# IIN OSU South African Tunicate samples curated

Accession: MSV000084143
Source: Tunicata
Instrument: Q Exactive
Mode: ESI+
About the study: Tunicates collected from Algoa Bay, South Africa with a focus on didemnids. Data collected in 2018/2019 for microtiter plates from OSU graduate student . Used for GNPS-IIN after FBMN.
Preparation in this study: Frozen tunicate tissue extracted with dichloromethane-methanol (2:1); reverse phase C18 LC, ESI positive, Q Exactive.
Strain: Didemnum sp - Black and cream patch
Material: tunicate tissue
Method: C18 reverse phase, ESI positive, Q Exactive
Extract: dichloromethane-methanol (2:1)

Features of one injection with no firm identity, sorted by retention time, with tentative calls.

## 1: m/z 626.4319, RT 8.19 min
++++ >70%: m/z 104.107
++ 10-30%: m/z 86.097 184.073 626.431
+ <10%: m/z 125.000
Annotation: Small ions: 104.107 C5H14NO+, 86.097 C5H12N+. Possible markers: 104.107 (choline). No formula scored well. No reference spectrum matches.

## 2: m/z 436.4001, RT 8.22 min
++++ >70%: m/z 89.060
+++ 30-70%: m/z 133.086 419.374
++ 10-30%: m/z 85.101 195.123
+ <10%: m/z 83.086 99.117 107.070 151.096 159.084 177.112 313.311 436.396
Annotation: Likely 2-[2-[2-(2-hexadecoxyethoxy)ethoxy]ethoxy]ethanol, CCCCCCCCCCCCCCCCOCCOCCOCCOCCO or a close isomer (C24H50O5, [M+NH4]+). Class: Organooxygen compounds.
Structure candidates for C24H50O5 [M+NH4]+, most likely first: 2-[2-[2-(2-hexadecoxyethoxy)ethoxy]ethoxy]ethanol, CCCCCCCCCCCCCCCCOCCOCCOCCOCCO (0.73); none of these (0.27)
Peak formulas, by exact mass: 436.396 C24H54NO5+ (precursor); 419.374 C24H51O5+; 195.123 C8H19O5+; 151.096 C6H15O4+; 107.070 C4H11O3+; 85.101 C6H13+; 83.086 C6H11+

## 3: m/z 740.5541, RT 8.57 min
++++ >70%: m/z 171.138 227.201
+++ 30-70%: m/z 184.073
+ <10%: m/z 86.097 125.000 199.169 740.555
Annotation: Small ions: 86.097 C5H12N+. Tentative formulas, best first: C40H80NNaO7P+, score 0.17. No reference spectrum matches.

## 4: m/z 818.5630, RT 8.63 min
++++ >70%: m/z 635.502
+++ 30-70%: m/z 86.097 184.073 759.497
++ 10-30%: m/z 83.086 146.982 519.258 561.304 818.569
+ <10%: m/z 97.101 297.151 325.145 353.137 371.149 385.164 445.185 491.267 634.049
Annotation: C45H82NNaO8P+; most likely C45H82NO8P as [M+Na]+. No structure assigned. Class: Glycerophospholipids.
Peak formulas, by exact mass: 818.569 C45H82NNaO8P+ (precursor); 759.497 C42H73NaO8P+; 325.145 C20H21O4+; 146.982 C2H5NaO4P+; 97.101 C7H13+; 86.097 C5H12N+; 83.086 C6H11+

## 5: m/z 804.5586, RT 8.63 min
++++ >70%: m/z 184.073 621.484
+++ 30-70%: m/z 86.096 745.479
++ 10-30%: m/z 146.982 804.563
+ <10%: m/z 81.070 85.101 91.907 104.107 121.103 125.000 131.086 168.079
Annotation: Tentative composition C44H80NNaO8P+. Class: Glycerophospholipids.
Peak formulas, by exact mass: 745.479 C41H71NaO8P+; 146.982 C2H5NaO4P+; 86.096 C5H12N+; 85.101 C6H13+

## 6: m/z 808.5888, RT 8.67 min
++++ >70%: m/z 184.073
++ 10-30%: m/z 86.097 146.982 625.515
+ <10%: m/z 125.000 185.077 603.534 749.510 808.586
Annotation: Tentative composition C44H84NNaO8P+.
Peak formulas, by exact mass: 808.586 C44H84NNaO8P+ (precursor); 749.510 C41H75NaO8P+; 146.982 C2H5NaO4P+; 86.097 C5H12N+

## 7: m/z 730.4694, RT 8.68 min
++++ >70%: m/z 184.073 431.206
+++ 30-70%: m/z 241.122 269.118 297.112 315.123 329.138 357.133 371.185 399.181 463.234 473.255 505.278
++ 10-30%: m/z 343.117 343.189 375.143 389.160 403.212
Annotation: Tentative formulas, best first: C45H64NO7+, score 0.20; C38H69NO10P+, score 0.08. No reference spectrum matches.

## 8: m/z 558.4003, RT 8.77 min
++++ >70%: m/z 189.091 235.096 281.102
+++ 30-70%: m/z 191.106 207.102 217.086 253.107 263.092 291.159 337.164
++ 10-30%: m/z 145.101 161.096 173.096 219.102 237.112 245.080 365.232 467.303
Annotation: Tentative composition C30H56NO8+. This spectrum alone may not be enough to confirm it.
Peak formulas, by exact mass: 291.159 C17H23O4+; 281.102 C14H17O6+; 263.092 C14H15O5+; 253.107 C13H17O5+; 245.080 C14H13O4+; 237.112 C13H17O4+; 235.096 C13H15O4+; 219.102 C13H15O3+; 217.086 C13H13O3+; 207.102 C12H15O3+; 191.106 C12H15O2+; 189.091 C12H13O2+; 173.096 C12H13O+; 161.096 C11H13O+; 145.101 C11H13+

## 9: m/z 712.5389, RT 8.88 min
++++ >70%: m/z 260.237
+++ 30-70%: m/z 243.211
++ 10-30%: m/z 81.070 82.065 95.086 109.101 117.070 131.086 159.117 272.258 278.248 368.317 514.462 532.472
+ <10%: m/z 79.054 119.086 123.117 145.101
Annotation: Tentatively the lipid HexCer 34:3;O3 (C40H73NO9, [M+H]+).
Peak formulas, by exact mass: 532.472 C34H62NO3+; 514.462 C34H60NO2+; 368.317 C22H42NO3+; 278.248 C18H32NO+; 272.258 C16H34NO2+; 260.237 C18H30N+; 243.211 C18H27+; 159.117 C12H15+; 145.101 C11H13+; 131.086 C10H11+; 123.117 C9H15+; 119.086 C9H11+; 117.070 C9H9+; 109.101 C8H13+; 95.086 C7H11+; 82.065 C5H8N+; 81.070 C6H9+; 79.054 C6H7+

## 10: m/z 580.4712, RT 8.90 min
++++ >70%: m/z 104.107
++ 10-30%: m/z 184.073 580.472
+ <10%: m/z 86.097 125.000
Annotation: C31H67NO6P+; most likely C31H66NO6P as [M+H]+. No structure assigned. Class: Glycerophospholipids.
Peak formulas, by exact mass: 580.472 C31H67NO6P+ (precursor); 184.073 C5H15NO4P+; 125.000 C2H6O4P+; 104.107 C5H14NO+; 86.097 C5H12N+

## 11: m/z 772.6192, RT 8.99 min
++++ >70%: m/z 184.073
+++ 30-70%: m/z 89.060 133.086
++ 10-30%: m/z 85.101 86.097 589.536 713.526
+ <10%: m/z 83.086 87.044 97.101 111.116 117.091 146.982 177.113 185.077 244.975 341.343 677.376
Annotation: Small ions: 97.101 C7H13+, 89.060 C4H9O2+, 87.044 C4H7O2+, 86.097 C5H12N+, 85.101 C6H13+, 83.086 C6H11+. Possible markers: 89.060 (polyethylene glycol unit). No formula scored well. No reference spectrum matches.

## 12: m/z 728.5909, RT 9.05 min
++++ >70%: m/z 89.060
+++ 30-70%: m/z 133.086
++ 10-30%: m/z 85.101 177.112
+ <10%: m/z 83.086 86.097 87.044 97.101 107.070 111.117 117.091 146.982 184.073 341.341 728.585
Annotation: Tentatively CCCCCCCCCCCCCCCCCCOCCOCCOCCOCCOCCOCCOCCOCCOCCOCCO or a related isomer (C38H78O11, [M+NH4]+). Class: Organooxygen compounds.
Structure candidates for C38H78O11 [M+NH4]+, most likely first: CCCCCCCCCCCCCCCCCCOCCOCCOCCOCCOCCOCCOCCOCCOCCOCCO (0.52); none of these (0.48)
Peak formulas, by exact mass: 728.585 C38H82NO11+ (precursor); 341.341 C22H45O2+; 117.091 C6H13O2+; 107.070 C4H11O3+; 97.101 C7H13+; 87.044 C4H7O2+; 85.101 C6H13+

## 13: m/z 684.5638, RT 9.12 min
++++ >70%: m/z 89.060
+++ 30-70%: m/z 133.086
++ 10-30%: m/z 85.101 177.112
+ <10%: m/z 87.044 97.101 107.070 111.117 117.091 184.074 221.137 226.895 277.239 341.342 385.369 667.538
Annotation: Likely CCCCCCCCCCCCCCCCCCOCCOCCOCCOCCOCCOCCOCCOCCOCCO or a close isomer (C36H74O10, [M+NH4]+). Class: Organooxygen compounds.
Structure candidates for C36H74O10 [M+NH4]+, most likely first: CCCCCCCCCCCCCCCCCCOCCOCCOCCOCCOCCOCCOCCOCCOCCO (0.72); none of these (0.28)
Peak formulas, by exact mass: 667.538 C36H75O10+; 341.342 C22H45O2+; 117.091 C6H13O2+; 111.117 C8H15+; 97.101 C7H13+; 87.044 C4H7O2+; 85.101 C6H13+

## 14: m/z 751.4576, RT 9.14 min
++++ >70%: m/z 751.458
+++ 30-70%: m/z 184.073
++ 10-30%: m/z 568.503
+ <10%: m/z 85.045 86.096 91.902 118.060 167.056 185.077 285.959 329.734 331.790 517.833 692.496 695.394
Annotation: Mass differences fit C4H8 to 695.394. Small ions: 86.096 C5H12N+. No formula scored well. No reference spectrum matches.

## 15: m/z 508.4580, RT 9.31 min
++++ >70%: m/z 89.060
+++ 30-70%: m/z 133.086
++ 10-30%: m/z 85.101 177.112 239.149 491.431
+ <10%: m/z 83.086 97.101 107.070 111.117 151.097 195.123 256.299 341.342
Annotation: Tentatively 2-[2-[2-[2-(2-octadecoxyethoxy)ethoxy]ethoxy]ethoxy]ethanol, CCCCCCCCCCCCCCCCCCOCCOCCOCCOCCOCCO or a related isomer (C28H58O6, [M+NH4]+). Class: Organooxygen compounds.
Structure candidates for C28H58O6 [M+NH4]+, most likely first: 2-[2-[2-[2-(2-octadecoxyethoxy)ethoxy]ethoxy]ethoxy]ethanol, CCCCCCCCCCCCCCCCCCOCCOCCOCCOCCOCCO (0.60); none of these (0.40)
Peak formulas, by exact mass: 491.431 C28H59O6+; 239.149 C10H23O6+; 97.101 C7H13+; 85.101 C6H13+

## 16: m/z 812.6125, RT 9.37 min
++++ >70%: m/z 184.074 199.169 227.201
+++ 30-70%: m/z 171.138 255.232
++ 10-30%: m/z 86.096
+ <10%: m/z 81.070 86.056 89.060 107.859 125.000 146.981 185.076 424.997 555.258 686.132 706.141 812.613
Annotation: Small ions: 89.060 C4H9O2+, 86.096 C5H12N+. No formula scored well. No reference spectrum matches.

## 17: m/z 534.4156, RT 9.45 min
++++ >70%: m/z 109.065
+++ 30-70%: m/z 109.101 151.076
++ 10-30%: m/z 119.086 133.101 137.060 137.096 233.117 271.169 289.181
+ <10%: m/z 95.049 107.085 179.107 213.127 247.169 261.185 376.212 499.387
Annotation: Tentative composition C32H56NO5+.
Peak formulas, by exact mass: 289.181 C18H25O3+; 271.169 C18H23O2+; 261.185 C17H25O2+; 247.169 C16H23O2+; 233.117 C14H17O3+; 213.127 C15H17O+; 179.107 C11H15O2+; 151.076 C9H11O2+; 137.096 C9H13O+; 137.060 C8H9O2+; 133.101 C10H13+; 119.086 C9H11+; 109.101 C8H13+; 109.065 C7H9O+; 107.085 C8H11+; 95.049 C6H7O+

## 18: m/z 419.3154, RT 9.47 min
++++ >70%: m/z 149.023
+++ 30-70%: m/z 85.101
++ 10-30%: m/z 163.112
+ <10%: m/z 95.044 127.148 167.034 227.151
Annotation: Tentatively Diisononyl phthalate, CC(C)CCCCCCOC(=O)c1ccccc1C(=O)OCCCCCCC(C)C or a related isomer (C26H42O4, [M+H]+). Class: Benzene and substituted derivatives.
Structure candidates for C26H42O4 [M+H]+, most likely first: Diisononyl phthalate, CC(C)CCCCCCOC(=O)c1ccccc1C(=O)OCCCCCCC(C)C (0.52); Bis(3,5,5-trimethylhexyl) phthalate, CC(CCOC(=O)c1ccccc1C(=O)OCCC(C)CC(C)(C)C)CC(C)(C)C (0.06); Dinonyl phthalate, CCCCCCCCCOC(=O)c1ccccc1C(=O)OCCCCCCCCC (0.05); none of these (0.37)
Peak formulas, by exact mass: 167.034 C8H7O4+; 163.112 C11H15O+; 149.023 C8H5O3+; 85.101 C6H13+

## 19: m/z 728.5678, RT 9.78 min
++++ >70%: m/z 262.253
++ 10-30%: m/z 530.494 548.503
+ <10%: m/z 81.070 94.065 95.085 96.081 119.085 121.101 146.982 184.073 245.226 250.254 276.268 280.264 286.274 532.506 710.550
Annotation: Tentatively the lipid HexCer 35:2;O3 (C41H77NO9, [M+H]+).
Peak formulas, by exact mass: 548.503 C35H66NO3+; 532.506 C35H66NO2+; 530.494 C35H64NO2+; 286.274 C17H36NO2+; 280.264 C18H34NO+; 276.268 C19H34N+; 262.253 C18H32N+; 250.254 C17H32N+; 121.101 C9H13+; 95.085 C7H11+; 94.065 C6H8N+; 81.070 C6H9+

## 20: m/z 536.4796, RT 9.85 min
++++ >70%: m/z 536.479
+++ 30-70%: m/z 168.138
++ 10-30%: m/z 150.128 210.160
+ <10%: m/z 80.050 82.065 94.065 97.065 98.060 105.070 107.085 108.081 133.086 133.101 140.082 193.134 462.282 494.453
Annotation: Small ions: 150.128 C10H16N+, 107.085 C8H11+, 80.050 C5H6N+. No formula scored well. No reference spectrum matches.

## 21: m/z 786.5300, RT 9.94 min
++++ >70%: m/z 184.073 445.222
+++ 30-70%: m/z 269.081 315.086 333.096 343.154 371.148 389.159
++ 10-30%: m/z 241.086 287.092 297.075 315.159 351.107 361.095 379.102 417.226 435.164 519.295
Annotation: Tentative composition C42H77NO10P+. A better scan would help confirm this.
Peak formulas, by exact mass: 519.295 C25H46NO8P+•; 445.222 C18H38O10P+; 435.164 C18H30NO9P+•; 343.154 C20H23O5+; 297.075 C17H13O5+; 287.092 C16H15O5+; 269.081 C16H13O4+; 241.086 C15H13O3+; 184.073 C5H15NO4P+

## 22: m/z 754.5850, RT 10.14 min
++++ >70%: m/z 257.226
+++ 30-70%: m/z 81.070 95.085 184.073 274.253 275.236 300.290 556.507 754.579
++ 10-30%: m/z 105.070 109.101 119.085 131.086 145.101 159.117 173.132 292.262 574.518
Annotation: Tentative formulas, best first: C43H80NO9+, score 0.55. The first would be C43H79NO9 as [M+H]+. If C43H80NO9+: fragments: 574.518 C37H68NO3+, 556.507 C37H66NO2+, 300.290 C18H38NO2+, 292.262 C19H34NO+, 275.236 C19H31O+, 274.253 C19H32N+, 257.226 C19H29+, 173.132 C13H17+, 159.117 C12H15+, 145.101 C11H13+, 131.086 C10H11+, 119.085 C9H11+, 109.101 C8H13+, 105.070 C8H9+, 95.085 C7H11+, 81.070 C6H9+. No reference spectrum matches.

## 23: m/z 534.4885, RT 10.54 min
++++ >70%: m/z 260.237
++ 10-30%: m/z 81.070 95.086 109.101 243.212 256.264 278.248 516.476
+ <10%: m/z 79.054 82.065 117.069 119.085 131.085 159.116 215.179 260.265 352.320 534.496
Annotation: Tentatively the lipid Cer 34:3;O2 (C34H63NO3, [M+H]+).
Peak formulas, by exact mass: 516.476 C34H62NO2+; 352.320 C22H42NO2+; 278.248 C18H32NO+; 260.237 C18H30N+; 256.264 C16H34NO+; 243.212 C18H27+; 215.179 C16H23+; 159.116 C12H15+; 131.085 C10H11+; 119.085 C9H11+; 117.069 C9H9+; 109.101 C8H13+; 95.086 C7H11+; 82.065 C5H8N+; 81.070 C6H9+; 79.054 C6H7+

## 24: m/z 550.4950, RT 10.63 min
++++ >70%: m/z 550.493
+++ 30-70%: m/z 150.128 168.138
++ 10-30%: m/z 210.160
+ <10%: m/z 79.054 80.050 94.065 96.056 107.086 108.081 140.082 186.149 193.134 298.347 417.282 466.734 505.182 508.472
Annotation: Small ions: 150.128 C10H16N+, 140.082 C6H10N3O+, 107.086 C8H11+, 96.056 C4H6N3+, 94.065 C6H8N+, 80.050 C5H6N+. Tentative formulas, best first: C33H64N3O3+, score 0.27. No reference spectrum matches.

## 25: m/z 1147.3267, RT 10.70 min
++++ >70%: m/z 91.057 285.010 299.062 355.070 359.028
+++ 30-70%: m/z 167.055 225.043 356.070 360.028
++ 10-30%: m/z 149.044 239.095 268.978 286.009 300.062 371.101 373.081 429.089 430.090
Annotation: Likely siloxane background ion.
